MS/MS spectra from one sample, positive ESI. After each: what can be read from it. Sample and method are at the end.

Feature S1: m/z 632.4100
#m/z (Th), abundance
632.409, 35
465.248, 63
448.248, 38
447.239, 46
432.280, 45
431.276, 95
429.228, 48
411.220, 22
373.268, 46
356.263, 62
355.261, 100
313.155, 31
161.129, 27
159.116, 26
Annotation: Small ions: 159.116 C12H15+. RT = 6.3 min

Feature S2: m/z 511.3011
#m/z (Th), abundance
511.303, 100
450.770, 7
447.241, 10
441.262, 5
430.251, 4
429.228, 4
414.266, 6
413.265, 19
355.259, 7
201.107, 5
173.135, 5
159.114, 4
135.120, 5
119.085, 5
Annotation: Tentative composition C29H44NaO6+. RT = 6.4 min

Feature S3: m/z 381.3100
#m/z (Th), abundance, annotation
364.299, 25, 
363.300, 95, C22H39N2O2+ (H2O lost)
347.278, 24, 
346.271, 100, C22H36NO2+ (H2O + NH3 lost)
292.225, 31, C18H30NO2+ (C4H11NO lost)
275.199, 52, 
257.188, 24, 
177.089, 23, C11H13O2+
175.110, 22, 
165.090, 26, C10H13O2+
163.074, 48, 
152.073, 20, 
151.074, 37, C9H11O2+
135.081, 30, C9H11O+
Annotation: Tentative composition C22H41N2O3+. (p = 0.55). RT = 6.8 min

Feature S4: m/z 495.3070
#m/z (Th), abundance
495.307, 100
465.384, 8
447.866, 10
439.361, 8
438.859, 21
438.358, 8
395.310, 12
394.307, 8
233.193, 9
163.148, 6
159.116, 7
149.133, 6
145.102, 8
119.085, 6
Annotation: Small ions: 163.148 C12H19+, 159.116 C12H15+, 149.133 C11H17+, 119.085 C9H11+. RT = 6.8 min

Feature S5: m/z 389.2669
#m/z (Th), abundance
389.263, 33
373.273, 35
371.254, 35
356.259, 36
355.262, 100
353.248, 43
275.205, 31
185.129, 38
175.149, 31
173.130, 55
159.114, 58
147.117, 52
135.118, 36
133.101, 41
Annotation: The ion is C24H37O4+. This scan alone may not settle the call. RT = 6.7 min

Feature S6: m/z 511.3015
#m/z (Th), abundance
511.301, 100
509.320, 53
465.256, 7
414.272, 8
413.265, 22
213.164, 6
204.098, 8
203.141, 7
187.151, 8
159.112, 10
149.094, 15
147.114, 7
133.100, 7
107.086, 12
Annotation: Small ions: 159.112 C7H15N2O2+, 133.100 C10H13+. RT = 6.6 min

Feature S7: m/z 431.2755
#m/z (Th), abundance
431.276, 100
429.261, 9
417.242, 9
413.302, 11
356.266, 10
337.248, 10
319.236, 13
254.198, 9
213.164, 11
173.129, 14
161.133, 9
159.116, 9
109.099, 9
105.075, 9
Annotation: Tentative composition C24H40NaO5+. RT = 6.3 min

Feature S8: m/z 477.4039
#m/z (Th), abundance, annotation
477.402, 75, precursor
460.394, 22, 
459.391, 68, C29H51N2O2+ (H2O lost)
442.384, 44, 
441.382, 100, C29H49N2O+ (2 H2O lost)
287.200, 18, 
231.134, 18, 
189.164, 29, 
187.146, 31, C14H19+
177.163, 80, C13H21+
173.133, 28, 
171.118, 21, 
149.131, 17, 
145.101, 20, C11H13+
Annotation: Likely formula C29H52N2O3 ([M+H]+, ion C29H53N2O3+). Likely class: Steroids and steroid derivatives. (p = 0.74). RT = 6.5 min.
Ranked candidates for C29H52N2O3 [M+H]+: CCC1C(O)C2C3CCC(C(C)CCC(=O)NCCCN)C3(C)CCC2C2(C)CCC(O)CC12 (10%); CC(CCC(=O)NCCCCCN)C1CCC2C3CC(O)C4CC(O)CCC4(C)C3CCC12C (in silico) (5%); not listed (85%)

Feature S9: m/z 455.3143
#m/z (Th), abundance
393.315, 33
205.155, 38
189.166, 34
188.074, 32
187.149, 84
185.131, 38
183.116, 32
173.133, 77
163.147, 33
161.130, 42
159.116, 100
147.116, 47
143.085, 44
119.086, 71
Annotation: The ion is C29H43O4+. RT = 6.6 min

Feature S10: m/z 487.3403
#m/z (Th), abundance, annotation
233.154, 58, C15H21O2+
205.158, 43, C14H21O+
201.162, 68, 
187.147, 100, C14H19+
175.147, 52, C13H19+
173.132, 85, C13H17+
171.118, 45, 
163.148, 47, C12H19+
161.131, 57, C12H17+
149.134, 50, 
147.117, 47, C11H15+
145.101, 47, C11H13+
133.101, 54, C10H13+
119.085, 52, C9H11+
Annotation: Likely formula C30H46O5 ([M+H]+, ion C30H47O5+). (p = 0.86). RT = 6.6 min.
Ranked candidates for C30H46O5 [M+H]+: Quillaic acid, CC1(C)CCC2(C(=O)O)C(O)CC3(C)C(=CCC4C5(C)CCC(O)C(C)(C=O)C5CCC43C)C2C1 (28%); 2alpha,19alpha-Dihydroxy-3-oxo-urs-12-en-28-oic acid, CC1CCC2(C(=O)O)CCC3(C)C(=CCC4C5(C)CC(O)C(=O)C(C)(C)C5CCC43C)C2C1(C)O (9%); 1-oxo-3beta,23-dihydroxyolean-12-en-28-oic acid, CC1(C)CCC2(C(=O)O)CCC3(C)C(=CCC4C5(C)C(=O)CC(O)C(C)(CO)C5CCC43C)C2C1 (4%); not listed (59%)

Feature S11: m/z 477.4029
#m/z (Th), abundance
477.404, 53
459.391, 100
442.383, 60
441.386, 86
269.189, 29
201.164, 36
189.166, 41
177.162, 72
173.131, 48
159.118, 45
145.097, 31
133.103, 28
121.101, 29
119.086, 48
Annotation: Tentative composition C29H53N2O3+. RT = 6.5 min

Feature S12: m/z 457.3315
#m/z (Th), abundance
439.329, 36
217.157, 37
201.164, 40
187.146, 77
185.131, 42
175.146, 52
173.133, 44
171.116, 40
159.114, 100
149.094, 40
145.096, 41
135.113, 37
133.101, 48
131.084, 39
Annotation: Tentative composition C29H45O4+. Some main peaks are unassigned, so the spectrum may be mixed. RT = 6.7 min

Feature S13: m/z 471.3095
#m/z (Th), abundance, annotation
447.240, 64, 
431.273, 93, 
407.294, 74, C28H39O2+ (CH2O2 + H2O lost)
355.263, 51, C24H35O2+
191.142, 88, C13H19O+
187.148, 88, C14H19+
175.148, 69, C13H19+
173.131, 100, 
163.149, 72, 
161.131, 57, 
159.116, 63, C12H15+
145.099, 70, 
133.101, 56, C10H13+
121.101, 57, C9H13+
Annotation: The ion is C29H43O5+. Likely class: Steroids and steroid derivatives. (p = 0.97). RT = 6.4 min

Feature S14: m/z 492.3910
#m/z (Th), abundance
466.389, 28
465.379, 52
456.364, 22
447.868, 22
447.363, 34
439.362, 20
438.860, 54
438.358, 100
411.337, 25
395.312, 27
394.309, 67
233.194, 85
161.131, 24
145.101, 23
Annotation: Precursor loses HCN to 465.379, 3 H2O to 438.358. Small ions: 145.101 C11H13+. RT = 6.8 min

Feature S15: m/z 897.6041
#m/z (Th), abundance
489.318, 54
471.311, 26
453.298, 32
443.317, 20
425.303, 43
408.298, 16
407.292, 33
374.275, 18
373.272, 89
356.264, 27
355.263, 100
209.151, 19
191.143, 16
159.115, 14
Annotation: Small ions: 159.115 C12H15+. RT = 6.3 min

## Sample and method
Source: Mus musculus
Instrument: maXis
Preparation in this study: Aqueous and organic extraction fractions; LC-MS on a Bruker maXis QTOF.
Material: stool
Extract: aqueous
Data set: Mouse dataset
Repository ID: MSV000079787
